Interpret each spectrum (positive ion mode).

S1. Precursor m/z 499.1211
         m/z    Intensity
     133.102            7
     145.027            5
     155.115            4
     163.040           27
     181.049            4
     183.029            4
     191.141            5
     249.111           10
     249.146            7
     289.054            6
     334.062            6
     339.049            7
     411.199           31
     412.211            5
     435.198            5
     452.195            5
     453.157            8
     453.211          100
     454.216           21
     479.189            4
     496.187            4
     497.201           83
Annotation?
Ion formula probably C25H23O11+. This scan alone may not settle the call. Much of the strong signal is not assigned to this ion. Eluted at 3.9 min.

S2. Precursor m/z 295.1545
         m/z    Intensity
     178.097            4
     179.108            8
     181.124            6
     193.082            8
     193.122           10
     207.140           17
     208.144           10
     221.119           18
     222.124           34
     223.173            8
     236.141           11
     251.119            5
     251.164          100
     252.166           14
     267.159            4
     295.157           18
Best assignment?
Ion formula probably C16H23O5+. Estimated probability 0.68. Eluted at 4.7 min.
Peak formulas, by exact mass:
  295.157 = C16H23O5+ precursor
  267.159 = C15H23O4+
  251.164 = C15H23O3+
  236.141 = C14H20O3+•
  222.124 = C13H18O3+•
  221.119 = C13H17O3+
  207.140 = C13H19O2+
  193.122 = C12H17O2+
  181.124 = C11H17O2+

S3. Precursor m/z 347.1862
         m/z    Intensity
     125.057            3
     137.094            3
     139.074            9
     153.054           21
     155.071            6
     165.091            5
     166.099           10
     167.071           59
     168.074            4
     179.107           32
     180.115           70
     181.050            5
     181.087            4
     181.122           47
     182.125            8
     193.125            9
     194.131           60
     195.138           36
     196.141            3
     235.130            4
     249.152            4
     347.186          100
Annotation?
Likely formula C20H26O5 ([M+H]+, ion C20H27O5+). Estimated probability 0.84. Eluted at 5.3 min.
Peak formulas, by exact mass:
  347.186 = C20H27O5+ precursor
  195.138 = C12H19O2+
  194.131 = C12H18O2+•
  181.122 = C11H17O2+
  181.087 = C10H13O3+
  181.050 = C9H9O4+
  180.115 = C11H16O2+•
  179.107 = C11H15O2+
  166.099 = C10H14O2+•
  165.091 = C10H13O2+
  153.054 = C8H9O3+

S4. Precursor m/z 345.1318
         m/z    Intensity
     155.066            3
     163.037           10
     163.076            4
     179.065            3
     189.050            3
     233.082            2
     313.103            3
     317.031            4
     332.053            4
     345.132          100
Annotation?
Ion formula probably C17H22NaO6+. Eluted at 5.1 min.

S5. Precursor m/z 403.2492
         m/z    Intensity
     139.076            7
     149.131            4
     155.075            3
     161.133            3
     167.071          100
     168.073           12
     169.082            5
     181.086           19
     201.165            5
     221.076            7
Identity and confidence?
Likely formula C24H34O5 ([M+H]+, ion C24H35O5+). Estimated probability 0.71. Eluted at 5.5 min.
Peak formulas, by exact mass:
  201.165 = C15H21+
  181.086 = C10H13O3+
  139.076 = C8H11O2+

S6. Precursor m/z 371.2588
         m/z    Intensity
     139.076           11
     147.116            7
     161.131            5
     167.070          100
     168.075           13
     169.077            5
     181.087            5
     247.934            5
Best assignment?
Ion formula C24H35O3+; adduct and structure open. This scan alone may not settle the call. Estimated probability 0.97. Eluted at 5.4 min.
Peak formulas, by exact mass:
  181.087 = C10H13O3+
  139.076 = C8H11O2+

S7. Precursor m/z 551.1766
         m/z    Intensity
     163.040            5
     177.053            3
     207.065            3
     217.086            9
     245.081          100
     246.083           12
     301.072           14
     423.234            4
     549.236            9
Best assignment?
Likely formula C26H30O13 ([M+H]+, ion C26H31O13+). Estimated probability 0.74. Eluted at 4.4 min.
Peak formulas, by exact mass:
  301.072 = C16H13O6+
  245.081 = C14H13O4+
  217.086 = C13H13O3+
  163.040 = C9H7O3+

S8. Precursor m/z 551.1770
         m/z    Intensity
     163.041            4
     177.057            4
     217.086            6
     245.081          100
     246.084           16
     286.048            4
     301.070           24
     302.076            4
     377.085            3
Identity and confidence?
Likely formula C26H30O13 ([M+H]+, ion C26H31O13+). Estimated probability 0.75. Eluted at 4.4 min.
Peak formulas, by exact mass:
  301.070 = C16H13O6+
  245.081 = C14H13O4+
  217.086 = C13H13O3+

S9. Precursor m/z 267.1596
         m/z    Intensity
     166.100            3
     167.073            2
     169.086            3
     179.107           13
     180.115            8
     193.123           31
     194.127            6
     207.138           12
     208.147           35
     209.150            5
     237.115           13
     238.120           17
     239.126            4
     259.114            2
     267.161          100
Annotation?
Likely formula C15H22O4 ([M+H]+, ion C15H23O4+). Estimated probability 0.70. Eluted at 5.2 min.
Peak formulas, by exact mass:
  267.161 = C15H23O4+ precursor
  238.120 = C13H18O4+•
  208.147 = C13H20O2+•
  207.138 = C13H19O2+
  193.123 = C12H17O2+
  180.115 = C11H16O2+•
  179.107 = C11H15O2+
  169.086 = C9H13O3+

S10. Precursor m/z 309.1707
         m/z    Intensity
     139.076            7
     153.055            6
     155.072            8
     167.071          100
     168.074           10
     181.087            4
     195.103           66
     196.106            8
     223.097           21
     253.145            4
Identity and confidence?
Likely formula C17H24O5 ([M+H]+, ion C17H25O5+). Estimated probability 0.83. Eluted at 5.5 min.
Peak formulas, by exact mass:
  223.097 = C12H15O4+
  195.103 = C11H15O3+
  153.055 = C8H9O3+
  139.076 = C8H11O2+

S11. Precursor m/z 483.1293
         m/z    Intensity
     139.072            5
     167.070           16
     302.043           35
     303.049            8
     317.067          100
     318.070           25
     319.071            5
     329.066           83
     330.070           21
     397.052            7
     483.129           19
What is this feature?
Likely formula C25H22O10 ([M+H]+, ion C25H23O10+). Estimated probability 0.79. Eluted at 5.5 min.
Peak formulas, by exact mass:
  483.129 = C25H23O10+ precursor
  329.066 = C17H13O7+
  317.067 = C16H13O7+
  302.043 = C15H10O7+•

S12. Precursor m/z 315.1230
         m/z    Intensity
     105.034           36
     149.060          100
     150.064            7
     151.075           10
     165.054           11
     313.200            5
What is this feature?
[M+H]+ of C18H18O5; probably Diethylene glycol dibenzoate, O=C(OCCOCCOC(=O)c1ccccc1)c1ccccc1 or a near isomer. Estimated probability 0.88. Eluted at 5.2 min.
Ranked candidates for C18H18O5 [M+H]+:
  Diethylene glycol dibenzoate, O=C(OCCOCCOC(=O)c1ccccc1)c1ccccc1: 42%
  something else: 58%
Peak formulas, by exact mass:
  165.054 = C9H9O3+
  149.060 = C9H9O2+
  105.034 = C7H5O+

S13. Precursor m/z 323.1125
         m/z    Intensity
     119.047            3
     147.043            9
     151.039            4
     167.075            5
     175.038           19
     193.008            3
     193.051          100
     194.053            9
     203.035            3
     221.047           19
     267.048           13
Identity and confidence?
Likely formula C16H18O7 ([M+H]+, ion C16H19O7+). Estimated probability 0.71. Eluted at 5.4 min.
Peak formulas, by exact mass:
  193.051 = C10H9O4+
  175.038 = C10H7O3+
  151.039 = C8H7O3+
  147.043 = C9H7O2+

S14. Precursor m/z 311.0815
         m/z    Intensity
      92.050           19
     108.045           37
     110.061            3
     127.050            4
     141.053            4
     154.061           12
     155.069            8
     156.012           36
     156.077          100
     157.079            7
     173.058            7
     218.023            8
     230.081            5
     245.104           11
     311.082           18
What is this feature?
Likely Sulfadimethoxine, COc1cc(NS(=O)(=O)c2ccc(N)cc2)nc(OC)n1 (C12H14N4O4S, [M+H]+). Likely class: Benzene and substituted derivatives. Estimated probability 0.79. Eluted at 4.4 min.
Ranked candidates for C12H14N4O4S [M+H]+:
  Sulfadimethoxine, COc1cc(NS(=O)(=O)c2ccc(N)cc2)nc(OC)n1: 79%
  sulphamoprine, COc1cc(OC)nc(NS(=O)(=O)c2ccc(N)cc2)n1: 9%
  Sulfadoxine, COc1ncnc(NS(=O)(=O)c2ccc(N)cc2)c1OC: 5%
  something else: 7%
Peak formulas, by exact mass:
  311.082 = C12H15N4O4S+ precursor
  245.104 = C12H13N4O2+
  218.023 = C6H8N3O4S+ (*S(=O)(=O)Nc1cc(OC)nc(OC)n1)
  156.077 = C6H10N3O2+ (*Nc1cc(OC)nc(OC)n1)
  156.012 = C6H6NO2S+ (*S(=O)(=O)c1ccc(N)cc1)
  154.061 = C6H8N3O2+ (*Nc1cc(OC)nc(OC)n1)
  108.045 = C6H6NO+
  92.050 = C6H6N+ (*c1ccc(N)cc1)

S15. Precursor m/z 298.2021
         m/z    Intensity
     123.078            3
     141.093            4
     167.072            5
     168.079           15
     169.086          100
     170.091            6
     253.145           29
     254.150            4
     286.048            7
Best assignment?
Ion formula probably C16H28NO4+. Estimated probability 0.71. Eluted at 5.1 min.
Peak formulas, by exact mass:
  253.145 = C14H21O4+
  169.086 = C9H13O3+
  168.079 = C9H12O3+•

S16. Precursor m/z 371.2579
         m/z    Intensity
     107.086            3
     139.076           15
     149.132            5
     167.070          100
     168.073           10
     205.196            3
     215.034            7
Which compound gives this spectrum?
Ion formula C24H35O3+; adduct and structure open. This scan alone may not settle the call. Estimated probability 0.95. Eluted at 5.3 min.
Peak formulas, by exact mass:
  149.132 = C11H17+
  139.076 = C8H11O2+

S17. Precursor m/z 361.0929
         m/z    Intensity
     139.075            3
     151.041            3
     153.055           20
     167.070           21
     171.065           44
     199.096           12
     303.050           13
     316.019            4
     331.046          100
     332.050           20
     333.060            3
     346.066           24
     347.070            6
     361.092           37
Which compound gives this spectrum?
Likely formula C18H16O8 ([M+H]+, ion C18H17O8+). Likely class: Flavonoids. Estimated probability 0.85. Eluted at 5.2 min.
Ranked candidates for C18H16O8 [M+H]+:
  Sideritoflavone, COc1c(OC)c(O)c2c(=O)cc(-c3ccc(O)c(O)c3)oc2c1OC: 20%
  Thymonin, COc1cc(-c2cc(=O)c3c(O)c(O)c(OC)c(OC)c3o2)ccc1O: 7%
  COc1c(O)cc(-c2cc(=O)c3c(OC)cc(O)c(OC)c3o2)cc1O: 6%
  Gossypetin 3,8,3'-trimethyl ether, COc1cc(-c2oc3c(OC)c(O)cc(O)c3c(=O)c2OC)ccc1O: 4%
  Acerosin, COc1ccc(-c2cc(=O)c3c(O)c(OC)c(O)c(OC)c3o2)cc1O: 4%
  something else: 59%
Peak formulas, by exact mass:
  361.092 = C18H17O8+ precursor
  331.046 = C16H11O8+
  303.050 = C15H11O7+
  171.065 = C8H11O4+
  153.055 = C8H9O3+

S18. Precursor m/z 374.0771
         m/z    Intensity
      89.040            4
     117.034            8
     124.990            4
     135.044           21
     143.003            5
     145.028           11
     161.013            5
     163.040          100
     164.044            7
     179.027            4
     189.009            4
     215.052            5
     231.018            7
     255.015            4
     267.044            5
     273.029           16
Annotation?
Candidate ion formulas, none certain: C15H15F3N3O3S+ (94% of fragment height). If right, neutral C15H14F3N3O3S, [M+H]+. Assuming C15H15F3N3O3S+: main product ions: 267.044 C14H10F3S+, 145.028 C9H5O2+, 135.044 C8H7O2+, 117.034 C8H5O+. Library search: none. Eluted at 2.2 min.

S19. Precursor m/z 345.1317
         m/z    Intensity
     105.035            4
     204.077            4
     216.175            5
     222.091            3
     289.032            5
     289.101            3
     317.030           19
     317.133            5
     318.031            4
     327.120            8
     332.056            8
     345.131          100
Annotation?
Ion formula C17H22NaO6+; adduct and structure open. Another ion of the same compound would help confirm this. Eluted at 4.8 min.

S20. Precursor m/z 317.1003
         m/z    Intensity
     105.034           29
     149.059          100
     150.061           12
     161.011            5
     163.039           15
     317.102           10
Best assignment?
Ion formula probably C15H18NaO6+. Estimated probability 0.75. Eluted at 4.2 min.
Peak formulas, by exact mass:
  317.102 = C15H18NaO6+ precursor
  163.039 = C9H7O3+
  149.059 = C9H9O2+
  105.034 = C7H5O+

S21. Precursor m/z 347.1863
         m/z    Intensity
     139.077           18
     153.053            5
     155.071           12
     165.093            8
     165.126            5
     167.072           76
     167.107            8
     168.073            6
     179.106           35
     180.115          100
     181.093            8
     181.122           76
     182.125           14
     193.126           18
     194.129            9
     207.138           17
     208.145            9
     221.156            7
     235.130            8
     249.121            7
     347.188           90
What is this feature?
Ion formula probably C20H27O5+. This scan alone may not settle the call. Estimated probability 0.85. Eluted at 5.4 min.
Peak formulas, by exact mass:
  347.188 = C20H27O5+ precursor
  207.138 = C13H19O2+
  181.122 = C11H17O2+
  180.115 = C11H16O2+•
  179.106 = C11H15O2+
  167.107 = C10H15O2+

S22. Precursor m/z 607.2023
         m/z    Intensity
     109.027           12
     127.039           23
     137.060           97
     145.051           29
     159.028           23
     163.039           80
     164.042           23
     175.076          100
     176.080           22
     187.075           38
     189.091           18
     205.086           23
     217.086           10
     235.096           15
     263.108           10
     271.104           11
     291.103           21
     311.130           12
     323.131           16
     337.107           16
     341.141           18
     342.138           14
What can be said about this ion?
Likely formula C29H34O14 ([M+H]+, ion C29H35O14+). Likely class: Lignan glycosides. Estimated probability 0.88. Eluted at 4.3 min.
Ranked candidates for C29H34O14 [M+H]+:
  COc1cc(C2OCC3C(c4ccc(OC5OC(COC(=O)CC(=O)O)C(O)C(O)C5O)c(OC)c4)OCC23)ccc1O (in silico): 15%
  something else: 85%
Peak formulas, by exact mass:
  341.141 = C20H21O5+
  337.107 = C20H17O5+
  311.130 = C19H19O4+
  291.103 = C19H15O3+
  271.104 = C9H19O9+
  263.108 = C18H15O2+
  235.096 = C13H15O4+
  217.086 = C13H13O3+
  205.086 = C12H13O3+
  189.091 = C12H13O2+
  187.075 = C12H11O2+
  175.076 = C11H11O2+
  163.039 = C9H7O3+
  137.060 = C8H9O2+
  127.039 = C6H7O3+

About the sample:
Source given for the study: food metagenome
Mass spectrometer: maXis
Run details: setting: food; method: C18 RP-UHPLC, positive mode, Bruker maXis Impact; material: curry plant; extract: ethanol; food type: Curry_plant
Dataset: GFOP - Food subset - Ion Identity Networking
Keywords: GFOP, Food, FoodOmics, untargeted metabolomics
